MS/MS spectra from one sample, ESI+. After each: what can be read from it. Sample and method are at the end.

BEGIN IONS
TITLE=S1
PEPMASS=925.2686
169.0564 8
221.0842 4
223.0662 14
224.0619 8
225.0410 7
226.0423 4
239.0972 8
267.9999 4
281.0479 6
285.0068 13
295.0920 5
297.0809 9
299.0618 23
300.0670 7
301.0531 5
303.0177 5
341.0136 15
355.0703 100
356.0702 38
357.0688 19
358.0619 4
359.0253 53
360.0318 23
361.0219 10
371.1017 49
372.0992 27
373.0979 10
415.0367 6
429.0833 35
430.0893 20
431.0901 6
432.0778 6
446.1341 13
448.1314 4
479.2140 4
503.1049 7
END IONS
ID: Likely siloxane background ion. (p = 0.95). Retention time: 13.2 min.

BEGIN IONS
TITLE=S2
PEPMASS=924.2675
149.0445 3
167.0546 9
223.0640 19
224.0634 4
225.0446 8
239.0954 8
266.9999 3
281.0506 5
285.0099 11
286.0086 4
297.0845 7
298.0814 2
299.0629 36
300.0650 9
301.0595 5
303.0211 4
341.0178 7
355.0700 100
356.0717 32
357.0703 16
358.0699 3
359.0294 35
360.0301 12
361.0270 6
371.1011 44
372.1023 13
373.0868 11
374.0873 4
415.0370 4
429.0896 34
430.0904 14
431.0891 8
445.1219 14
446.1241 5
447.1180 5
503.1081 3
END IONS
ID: Likely siloxane background ion. (p = 0.95). Retention time: 11.8 min.

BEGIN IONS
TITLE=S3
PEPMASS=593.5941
124.0888 5
136.0882 5
159.1170 5 C12H15+
173.0809 5
182.9988 4
193.0917 5
194.0961 5
202.9757 4
207.0966 6
216.0571 4
274.1503 4
274.9325 5
290.1526 4
291.1442 4
309.3242 23 C20H41N2+
310.1539 4
310.3106 100 C20H40NO+
311.3162 30
312.1674 4
321.1407 4
327.3343 30 C20H43N2O+
328.3405 6
333.0881 5
355.1877 4
355.3545 4
358.1084 4
396.3879 5 C25H50NO2+ loss of C13H27N
417.2567 4
421.2169 4
440.0457 4
493.3307 5
517.2991 5
519.2635 5
552.2469 4
575.5817 4 C38H75N2O+ loss of H2O
591.5083 5
END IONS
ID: Likely CCCCCCCCCCCCCCCCCC(=O)NCCNC(=O)CCCCCCCCCCCCCCCCC or a close isomer (C38H76N2O2, [M+H]+). Class: Fatty Acyls. (p = 0.70). Retention time: 13.2 min.
Ranked candidates for C38H76N2O2 [M+H]+: CCCCCCCCCCCCCCCCCC(=O)NCCNC(=O)CCCCCCCCCCCCCCCCC 70%; none of these 30%

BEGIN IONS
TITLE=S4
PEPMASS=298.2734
95.0487 6 C6H7O+
95.0887 25
96.0713 7
97.0887 11
105.0508 8
107.0865 19 C8H11+ loss of C10H25NO2
109.1006 18 C8H13+ loss of C10H23NO2
111.1106 6
121.1004 24 C9H13+ loss of C9H23NO2
123.1164 9 C9H15+ loss of C9H21NO2
135.1179 41 C10H15+ loss of C8H21NO2
141.1260 6 C9H17O+ loss of C9H19NO
142.1314 6
149.1352 8
152.0900 7
173.1133 6
177.1672 13
187.0614 5
212.1560 7
219.2155 10
237.2251 13
242.1733 6
251.1599 8
254.1421 11
257.2729 7
265.0109 6
279.2267 7
280.2644 97 C18H34NO+ loss of H2O
281.0607 10
281.2497 100 C18H33O2+ loss of NH3
282.0556 12
282.2573 8
283.0323 20
283.2556 10
284.0250 6
298.2762 23 C18H36NO2+ precursor
END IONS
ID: Likely formula C18H35NO2 ([M+H]+, ion C18H36NO2+). (p = 0.71). Retention time: 11.6 min.

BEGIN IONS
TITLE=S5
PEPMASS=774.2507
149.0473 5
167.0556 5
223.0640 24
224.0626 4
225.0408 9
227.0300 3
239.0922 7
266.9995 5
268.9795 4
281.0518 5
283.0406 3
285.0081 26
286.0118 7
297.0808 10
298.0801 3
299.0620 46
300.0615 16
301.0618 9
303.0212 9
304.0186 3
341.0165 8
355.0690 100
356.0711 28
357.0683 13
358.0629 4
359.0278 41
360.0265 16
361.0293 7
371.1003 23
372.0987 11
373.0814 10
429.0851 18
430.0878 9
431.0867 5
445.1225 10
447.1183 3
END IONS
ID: Likely siloxane background ion. (p = 0.95). Retention time: 13.1 min.

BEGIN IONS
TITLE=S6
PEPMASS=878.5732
139.1466 5 C10H19+
152.0593 6
163.1455 6
164.9242 8
173.0830 6
184.0419 6
188.0852 8
200.9178 5
204.0901 9
220.0374 6
237.2093 6
261.1849 5 C17H25O2+
265.2584 6
268.0540 10
274.0876 5 C18H12NO2+
280.2598 6
286.0657 7
304.0774 8
305.0829 6 C19H13O4+
326.0677 7 C17H12NO6+
329.0785 5
338.0753 6
401.1134 9
479.7202 6
539.2329 5
554.1280 5
575.5046 100 C37H67O4+
576.5095 24
577.5103 16
578.4906 8 C32H69NO5P+
578.5367 5
715.2449 6
787.5162 6 C42H76O11P+ loss of C3H9NO2
794.5467 13
842.5319 5
860.6264 9
END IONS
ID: Ion formula probably C45H85NO13P+. (p = 0.63). Retention time: 10.4 min.

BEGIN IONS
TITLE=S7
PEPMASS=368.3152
95.0858 21 C7H11+
97.0701 9
105.0796 10
108.0698 8
109.1061 16
113.0945 8 C7H13O+
121.1044 16
123.1167 17 C9H15+
140.1151 8
147.1224 11
149.1392 9
159.1230 8
161.1328 9 C12H17+
163.0620 8
163.1380 10
166.1196 8
179.1416 21 C12H19O+ loss of C10H23NO2
185.1296 9
193.1893 8
207.1804 15
209.1352 8
215.1756 7
221.1915 21 C15H25O+ loss of C7H17NO2
223.0647 8
226.2202 11
228.1965 17 C13H26NO2+ loss of C9H16O
237.1090 8
245.2329 10
249.1847 22
317.2830 14
333.2789 100 C22H37O2+ loss of H2O + NH3
334.2708 11 C21H36NO2+ loss of CH6O
335.2948 19
349.2687 8
350.2940 8
351.2909 98 C22H39O3+ loss of NH3
END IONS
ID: Ion formula probably C22H42NO3+. (p = 0.84). Retention time: 11.4 min.
Ranked candidates for C22H38O3 [M+NH4]+: 3,4-Dimethyl-5-pentyl-2-furanundecanoic acid, CCCCCc1oc(CCCCCCCCCCC(=O)O)c(C)c1C 29%; 13-(3,4-dimethyl-5-propylfuran-2-yl)-tridecanoic acid, CCCc1oc(CCCCCCCCCCCCC(=O)O)c(C)c1C 4%; none of these 67%

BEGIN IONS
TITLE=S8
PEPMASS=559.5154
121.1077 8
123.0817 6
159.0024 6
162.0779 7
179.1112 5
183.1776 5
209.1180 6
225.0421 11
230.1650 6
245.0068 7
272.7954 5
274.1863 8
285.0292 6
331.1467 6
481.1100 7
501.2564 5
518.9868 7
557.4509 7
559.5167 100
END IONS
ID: Ion formula probably C34H68N2NaO2+. Another ion of the same compound would help confirm this. Retention time: 13.8 min.

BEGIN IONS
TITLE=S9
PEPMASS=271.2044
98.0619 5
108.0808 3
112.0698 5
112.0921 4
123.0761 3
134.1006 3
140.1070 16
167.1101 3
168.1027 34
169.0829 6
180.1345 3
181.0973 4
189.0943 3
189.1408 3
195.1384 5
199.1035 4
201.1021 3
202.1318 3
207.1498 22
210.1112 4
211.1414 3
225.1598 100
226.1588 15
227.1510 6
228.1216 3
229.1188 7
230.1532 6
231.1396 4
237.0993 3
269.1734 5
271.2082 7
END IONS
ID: Candidate ion formulas, none certain: C14H27N2O3+ (score 0.09, explains 60%). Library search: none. Retention time: 13.1 min.

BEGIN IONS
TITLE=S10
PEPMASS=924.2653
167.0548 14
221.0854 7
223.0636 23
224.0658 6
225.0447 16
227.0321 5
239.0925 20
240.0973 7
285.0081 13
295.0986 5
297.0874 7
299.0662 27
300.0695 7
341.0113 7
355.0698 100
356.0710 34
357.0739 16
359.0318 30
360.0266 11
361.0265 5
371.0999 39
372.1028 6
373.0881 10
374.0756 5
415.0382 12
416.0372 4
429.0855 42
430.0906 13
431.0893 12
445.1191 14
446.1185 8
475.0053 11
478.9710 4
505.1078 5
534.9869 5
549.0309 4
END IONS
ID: Likely siloxane background ion. (p = 0.95). Retention time: 13.5 min.

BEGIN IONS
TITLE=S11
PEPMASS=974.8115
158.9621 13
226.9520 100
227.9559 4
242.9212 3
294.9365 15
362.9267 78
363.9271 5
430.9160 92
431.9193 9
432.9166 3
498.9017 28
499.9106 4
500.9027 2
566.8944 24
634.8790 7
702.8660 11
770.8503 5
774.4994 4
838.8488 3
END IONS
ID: Probably not a sample metabolite as such: salt cluster ion, C14H14O28Na15+. (p = 0.65). Retention time: 14.2 min.

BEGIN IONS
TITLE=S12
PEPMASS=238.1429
95.0875 3
106.0679 2
108.0804 6 C7H10N+ loss of C6H10O3
109.0672 3
111.0659 3
119.0846 5 C9H11+ loss of C4H9NO3
131.0836 2
136.1107 15 C9H14N+ loss of C4H6O3
137.0940 4
137.1089 3
138.0961 4
148.0744 14 C9H10NO+ loss of C4H10O2
149.0783 5
150.1274 3
178.0916 2
178.1218 100 C11H16NO+ loss of C2H4O2
178.1598 2
179.1252 15
184.0441 2
185.0423 3
221.0079 3
238.1418 10 C13H20NO3+ precursor
END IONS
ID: Likely formula C13H19NO3 ([M+H]+, ion C13H20NO3+). (p = 0.81). Retention time: 10.5 min.

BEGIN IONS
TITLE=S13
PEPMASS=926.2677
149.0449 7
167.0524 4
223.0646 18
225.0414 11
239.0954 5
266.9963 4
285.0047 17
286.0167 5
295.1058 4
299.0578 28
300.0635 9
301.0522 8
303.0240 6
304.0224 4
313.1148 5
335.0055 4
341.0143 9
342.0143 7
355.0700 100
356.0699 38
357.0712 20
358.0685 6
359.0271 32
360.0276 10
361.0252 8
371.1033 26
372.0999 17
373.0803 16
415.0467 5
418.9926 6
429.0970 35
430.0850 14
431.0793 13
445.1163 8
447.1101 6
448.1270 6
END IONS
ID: Likely siloxane background ion. (p = 0.95). Retention time: 13.3 min.

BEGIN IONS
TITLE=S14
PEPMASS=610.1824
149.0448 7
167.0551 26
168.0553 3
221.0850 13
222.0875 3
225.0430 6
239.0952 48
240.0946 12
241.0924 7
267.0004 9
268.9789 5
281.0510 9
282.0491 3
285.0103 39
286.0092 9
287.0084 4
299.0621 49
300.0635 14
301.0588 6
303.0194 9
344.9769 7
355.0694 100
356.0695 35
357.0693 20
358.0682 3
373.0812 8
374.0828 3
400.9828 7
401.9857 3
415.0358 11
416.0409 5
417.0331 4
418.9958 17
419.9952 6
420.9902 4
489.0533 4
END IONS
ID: Likely siloxane background ion. (p = 0.95). Retention time: 12.2 min.

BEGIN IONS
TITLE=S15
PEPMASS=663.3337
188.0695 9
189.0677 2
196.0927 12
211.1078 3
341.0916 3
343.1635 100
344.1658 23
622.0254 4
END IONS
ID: Likely formula C17H24N2O4 ([2M+Na]+, ion C34H48N4NaO8+). Another ion of the same compound would help confirm this. (p = 0.77). Retention time: 10.2 min.

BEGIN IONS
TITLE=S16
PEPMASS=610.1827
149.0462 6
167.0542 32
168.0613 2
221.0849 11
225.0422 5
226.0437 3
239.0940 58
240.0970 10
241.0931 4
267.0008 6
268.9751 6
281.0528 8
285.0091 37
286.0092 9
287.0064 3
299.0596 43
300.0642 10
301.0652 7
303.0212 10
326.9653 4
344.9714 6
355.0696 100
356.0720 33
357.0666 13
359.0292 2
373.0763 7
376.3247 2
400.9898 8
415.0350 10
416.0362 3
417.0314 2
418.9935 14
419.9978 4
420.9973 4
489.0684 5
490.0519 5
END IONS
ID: Likely siloxane background ion. (p = 0.95). Retention time: 12.9 min.

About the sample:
Species named by the depositors: Colostethus panamansis
Instrument: maXis
Extract: ethyl acetate
Setting: dorsal skin
Medium: R2A broth
Data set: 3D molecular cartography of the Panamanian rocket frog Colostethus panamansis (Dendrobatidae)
